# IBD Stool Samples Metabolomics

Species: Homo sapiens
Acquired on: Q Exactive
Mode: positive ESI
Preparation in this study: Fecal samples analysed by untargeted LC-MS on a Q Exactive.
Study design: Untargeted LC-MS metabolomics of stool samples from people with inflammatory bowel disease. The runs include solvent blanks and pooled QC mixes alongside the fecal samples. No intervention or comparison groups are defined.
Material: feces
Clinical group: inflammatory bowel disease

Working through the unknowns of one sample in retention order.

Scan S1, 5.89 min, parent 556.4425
73.0653 Th, 21
87.0442 Th, 44 C4H7O2+
89.0598 Th, 1000 C4H9O2+
90.0632 Th, 27
90.9768 Th, 39
91.8881 Th, 36
91.8907 Th, 26
133.0863 Th, 612 C6H13O3+
134.0897 Th, 57
177.1126 Th, 131 C8H17O4+
221.1388 Th, 39
283.1757 Th, 28
327.2020 Th, 38
345.2378 Th, 32
371.2280 Th, 188 C16H35O9+ (loss of C12H27N)
372.2315 Th, 35
Result: [M+NH4]+ of C28H58O9; probably Octaethylene glycol monododecyl ether, CCCCCCCCCCCCOCCOCCOCCOCCOCCOCCOCCOCCO or a near isomer. Class: Organooxygen compounds.
Candidates for C28H58O9 [M+NH4]+, with the chance of each: Octaethylene glycol monododecyl ether, CCCCCCCCCCCCOCCOCCOCCOCCOCCOCCOCCOCCO, p=0.72 | none of these, p=0.28

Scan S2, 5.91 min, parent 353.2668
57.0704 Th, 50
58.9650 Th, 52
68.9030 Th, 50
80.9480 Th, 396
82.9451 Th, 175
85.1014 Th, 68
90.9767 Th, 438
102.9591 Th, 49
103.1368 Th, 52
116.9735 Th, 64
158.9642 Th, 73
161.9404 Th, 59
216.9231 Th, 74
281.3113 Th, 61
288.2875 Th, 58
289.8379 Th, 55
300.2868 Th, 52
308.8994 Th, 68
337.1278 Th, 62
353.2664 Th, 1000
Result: Composition C19H38NaO4+; not identified further. This ion alone may not settle the call. Some main peaks are unassigned, so the spectrum may be mixed.

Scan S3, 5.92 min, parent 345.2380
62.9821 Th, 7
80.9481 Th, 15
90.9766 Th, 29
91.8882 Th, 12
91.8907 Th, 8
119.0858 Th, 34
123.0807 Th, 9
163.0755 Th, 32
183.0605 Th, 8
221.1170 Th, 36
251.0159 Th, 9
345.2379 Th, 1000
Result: By mass alone: 123.0807 C8H11O+, 119.0858 C9H11+.

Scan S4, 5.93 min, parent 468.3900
89.0598 Th, 1000
90.0631 Th, 37
91.8887 Th, 24
98.9843 Th, 84
133.0863 Th, 542
134.0898 Th, 36
155.0105 Th, 220
173.0215 Th, 23
177.1124 Th, 124
195.1233 Th, 44 C8H19O5+
239.1499 Th, 26
283.1752 Th, 461 C12H27O7+ (loss of C12H27N)
284.1788 Th, 64
Result: C24H54NO7+; most likely C24H50O7 as [M+NH4]+. No structure assigned. Class: Organooxygen compounds.
Candidates for C24H50O7 [M+NH4]+, with the chance of each: Hexaethylene glycol monododecyl ether, CCCCCCCCCCCCOCCOCCOCCOCCOCCOCCO, p=0.16 | CCCCCCCC(CCCC)OCCOCCOCCOCCOCCOCCO, p=0.06 | CCCCCCCCCCC(C)OCCOCCOCCOCCOCCOCCO (in silico), p=0.05 | none of these, p=0.73

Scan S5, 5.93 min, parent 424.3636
89.0598 Th, 1000
90.0634 Th, 34
90.9768 Th, 31
133.0863 Th, 687
134.0900 Th, 48
151.0970 Th, 50 C6H15O4+
177.1124 Th, 97
195.1234 Th, 57 C8H19O5+
239.1492 Th, 653 C10H23O6+ (loss of C12H27N)
240.1529 Th, 74
Result: [M+NH4]+ of C22H46O6; probably Laureth-5, CCCCCCCCCCCCOCCOCCOCCOCCOCCO or a near isomer. Class: Organooxygen compounds.
Candidates for C22H46O6 [M+NH4]+, with the chance of each: Laureth-5, CCCCCCCCCCCCOCCOCCOCCOCCOCCO, p=0.49 | CCCCCCCCCCC(C)OCCOCCOCCOCCOCCO, p=0.17 | CCCCCCCCCC(CC)OCCOCCOCCOCCOCCO, p=0.09 | CCCCCCCC(CCCC)OCCOCCOCCOCCOCCO, p=0.04 | none of these, p=0.21

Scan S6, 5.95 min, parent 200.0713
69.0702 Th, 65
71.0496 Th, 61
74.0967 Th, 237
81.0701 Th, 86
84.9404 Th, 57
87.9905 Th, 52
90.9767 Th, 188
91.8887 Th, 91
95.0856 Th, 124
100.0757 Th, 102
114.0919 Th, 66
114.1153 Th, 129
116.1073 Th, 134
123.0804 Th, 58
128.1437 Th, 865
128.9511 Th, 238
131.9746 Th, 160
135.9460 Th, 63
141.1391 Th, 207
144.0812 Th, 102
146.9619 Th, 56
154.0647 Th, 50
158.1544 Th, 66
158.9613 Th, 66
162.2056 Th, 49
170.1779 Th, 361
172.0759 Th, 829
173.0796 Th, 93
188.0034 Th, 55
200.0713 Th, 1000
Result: Tentative composition C12H10NO2+. The call may need more than this one scan. Some main peaks are unassigned, so the spectrum may be mixed.

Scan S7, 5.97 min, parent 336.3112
57.0705 Th, 27
80.9482 Th, 72
89.0598 Th, 855
90.0632 Th, 47
90.9769 Th, 71
107.0706 Th, 26
133.0863 Th, 130
151.0968 Th, 1000 C6H15O4+ (loss of C12H27N)
152.1006 Th, 62
158.9644 Th, 41
200.8632 Th, 33
226.9521 Th, 28
263.0050 Th, 22
Result: [M+NH4]+ of C18H38O4; probably Triethylene Glycol Monododecyl Ether, CCCCCCCCCCCCOCCOCCOCCO or a near isomer. Class: Organooxygen compounds.
Candidates for C18H38O4 [M+NH4]+, with the chance of each: Triethylene Glycol Monododecyl Ether, CCCCCCCCCCCCOCCOCCOCCO, p=0.78 | 2-[2-(2-dodecan-2-yloxyethoxy)ethoxy]ethanol, CCCCCCCCCCC(C)OCCOCCOCCO, p=0.05 | 2-[2-(2-dodecan-3-yloxyethoxy)ethoxy]ethanol, CCCCCCCCCC(CC)OCCOCCOCCO, p=0.04 | none of these, p=0.13

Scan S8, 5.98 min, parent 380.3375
85.1013 Th, 22
89.0598 Th, 945
90.0632 Th, 46
90.9767 Th, 32
107.0704 Th, 67 C4H11O3+
133.0863 Th, 433
134.0896 Th, 20
151.0968 Th, 82 C6H15O4+
177.1123 Th, 76
195.1233 Th, 1000 C8H19O5+ (loss of C12H27N)
196.1266 Th, 94
Result: Tentatively 3,6,9,12-Tetraoxatetracosan-1-ol, CCCCCCCCCCCCOCCOCCOCCOCCO or a related isomer (C20H42O5, [M+NH4]+). Class: Organooxygen compounds.
Candidates for C20H42O5 [M+NH4]+, with the chance of each: 3,6,9,12-Tetraoxatetracosan-1-ol, CCCCCCCCCCCCOCCOCCOCCOCCO, p=0.69 | 2-[2-[2-(2-dodecan-2-yloxyethoxy)ethoxy]ethoxy]ethanol, CCCCCCCCCCC(C)OCCOCCOCCOCCO, p=0.09 | 2-[2-[2-(2-dodecan-3-yloxyethoxy)ethoxy]ethoxy]ethanol, CCCCCCCCCC(CC)OCCOCCOCCOCCO, p=0.06 | none of these, p=0.16

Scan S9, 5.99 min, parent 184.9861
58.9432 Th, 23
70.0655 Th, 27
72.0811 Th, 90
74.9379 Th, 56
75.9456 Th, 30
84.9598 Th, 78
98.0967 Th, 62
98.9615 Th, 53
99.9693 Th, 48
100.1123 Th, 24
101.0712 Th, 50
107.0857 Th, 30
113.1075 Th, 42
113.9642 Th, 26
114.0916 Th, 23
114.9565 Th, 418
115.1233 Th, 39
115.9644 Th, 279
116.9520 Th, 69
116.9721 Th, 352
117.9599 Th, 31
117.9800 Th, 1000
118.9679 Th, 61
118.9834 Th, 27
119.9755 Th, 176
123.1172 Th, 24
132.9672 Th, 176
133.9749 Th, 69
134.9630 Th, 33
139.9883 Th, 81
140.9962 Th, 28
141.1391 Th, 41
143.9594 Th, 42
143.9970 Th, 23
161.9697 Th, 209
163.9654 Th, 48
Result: Likely inorganic or metal-containing ion. A better scan would help confirm this.

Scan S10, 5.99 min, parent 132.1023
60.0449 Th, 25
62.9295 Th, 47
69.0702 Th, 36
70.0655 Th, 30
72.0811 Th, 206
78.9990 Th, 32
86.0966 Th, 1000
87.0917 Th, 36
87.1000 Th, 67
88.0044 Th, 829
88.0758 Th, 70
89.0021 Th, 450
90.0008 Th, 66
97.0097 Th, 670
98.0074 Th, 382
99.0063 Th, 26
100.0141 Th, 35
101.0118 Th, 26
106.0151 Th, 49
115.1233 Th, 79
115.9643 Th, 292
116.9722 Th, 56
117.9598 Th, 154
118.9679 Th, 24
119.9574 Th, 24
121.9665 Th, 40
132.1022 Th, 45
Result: C6H14NO2+; most likely C6H13NO2 as [M+H]+. No structure assigned. Some main peaks are unassigned, so the spectrum may be mixed.

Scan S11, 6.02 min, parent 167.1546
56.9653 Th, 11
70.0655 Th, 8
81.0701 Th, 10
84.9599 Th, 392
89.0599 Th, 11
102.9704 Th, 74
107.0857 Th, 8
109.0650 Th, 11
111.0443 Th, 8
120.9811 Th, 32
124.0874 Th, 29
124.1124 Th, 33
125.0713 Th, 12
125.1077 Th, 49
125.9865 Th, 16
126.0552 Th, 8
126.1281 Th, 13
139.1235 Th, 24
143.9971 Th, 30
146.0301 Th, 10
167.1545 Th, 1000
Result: Tentative composition C10H19N2+. The call may need more than this one scan.

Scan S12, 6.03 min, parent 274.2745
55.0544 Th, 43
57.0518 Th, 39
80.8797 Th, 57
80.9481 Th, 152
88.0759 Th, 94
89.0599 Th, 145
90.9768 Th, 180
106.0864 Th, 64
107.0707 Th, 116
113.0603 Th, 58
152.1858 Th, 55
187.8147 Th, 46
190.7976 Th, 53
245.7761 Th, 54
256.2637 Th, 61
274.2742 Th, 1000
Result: Composition C16H36NO2+; not identified further.

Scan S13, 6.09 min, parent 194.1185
56.9789 Th, 30
58.0657 Th, 91 C3H8N+ (loss of C8H8O2)
60.0449 Th, 78 C2H6NO+ (loss of C9H10O)
73.0702 Th, 39
83.9299 Th, 59
85.9456 Th, 50
89.0598 Th, 553
91.8882 Th, 54
93.0566 Th, 30
93.0700 Th, 118 C7H9+ (loss of C4H7NO2)
94.0727 Th, 40
94.9233 Th, 34
102.9484 Th, 52
107.0704 Th, 52
107.0857 Th, 85 C8H11+ (loss of C3H5NO2)
109.1016 Th, 41 C8H13+ (loss of C3H3NO2)
110.0710 Th, 38
113.9640 Th, 88
124.0872 Th, 55
126.9724 Th, 84
128.9879 Th, 42
130.0173 Th, 88
131.9513 Th, 114
133.0863 Th, 160
135.0444 Th, 221 C8H7O2+ (loss of C3H9N)
135.1172 Th, 1000 C10H15+ (loss of CHNO2)
136.1207 Th, 98
149.0602 Th, 103 C9H9O2+ (loss of C2H7N)
149.9618 Th, 169
152.1436 Th, 61
154.8631 Th, 40
154.9675 Th, 58
172.9777 Th, 84
175.9490 Th, 38
190.8571 Th, 50
194.1181 Th, 688 C11H16NO2+ (precursor)
Result: Tentative composition C11H16NO2+.

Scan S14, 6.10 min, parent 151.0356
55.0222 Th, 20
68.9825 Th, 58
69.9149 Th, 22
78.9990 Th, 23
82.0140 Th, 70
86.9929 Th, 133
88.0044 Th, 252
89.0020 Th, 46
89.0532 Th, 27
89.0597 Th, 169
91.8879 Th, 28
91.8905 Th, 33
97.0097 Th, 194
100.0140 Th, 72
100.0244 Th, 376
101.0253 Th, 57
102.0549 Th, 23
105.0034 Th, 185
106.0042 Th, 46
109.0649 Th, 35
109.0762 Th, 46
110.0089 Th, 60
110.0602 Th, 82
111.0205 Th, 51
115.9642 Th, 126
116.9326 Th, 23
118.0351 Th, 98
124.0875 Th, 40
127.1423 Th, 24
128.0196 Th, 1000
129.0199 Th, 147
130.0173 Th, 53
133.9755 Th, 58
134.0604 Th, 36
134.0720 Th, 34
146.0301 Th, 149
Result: Probably not a sample metabolite as such: magnesium adduct ion, MgC5H7N2O2+. A better scan would help confirm this.

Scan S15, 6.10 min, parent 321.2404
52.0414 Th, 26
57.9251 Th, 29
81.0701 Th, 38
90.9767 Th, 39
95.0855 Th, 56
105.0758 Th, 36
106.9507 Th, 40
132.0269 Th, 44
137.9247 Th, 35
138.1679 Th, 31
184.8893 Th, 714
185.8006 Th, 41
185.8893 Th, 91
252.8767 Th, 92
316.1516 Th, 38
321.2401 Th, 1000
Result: Tentative composition C18H34NaO3+. This ion alone may not settle the call.

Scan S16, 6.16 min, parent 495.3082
76.0187 Th, 60
77.0494 Th, 59
81.0702 Th, 133 C6H9+
83.0472 Th, 58
90.9765 Th, 67
93.0700 Th, 62 C7H9+
95.0857 Th, 189 C7H11+
97.1015 Th, 64 C7H13+
98.9843 Th, 618 H4O4P+
109.1016 Th, 85 C8H13+
123.0417 Th, 60
155.0107 Th, 1000 C3H8O5P+
173.0214 Th, 311 C3H10O6P+
177.8298 Th, 75
192.1392 Th, 78
211.1154 Th, 62
229.0475 Th, 97 C6H14O7P+
320.9428 Th, 71
394.8223 Th, 75
489.7878 Th, 69
Result: C24H48O8P+; most likely C24H47O8P as [M+H]+. No structure assigned. Class: Glycerophospholipids.
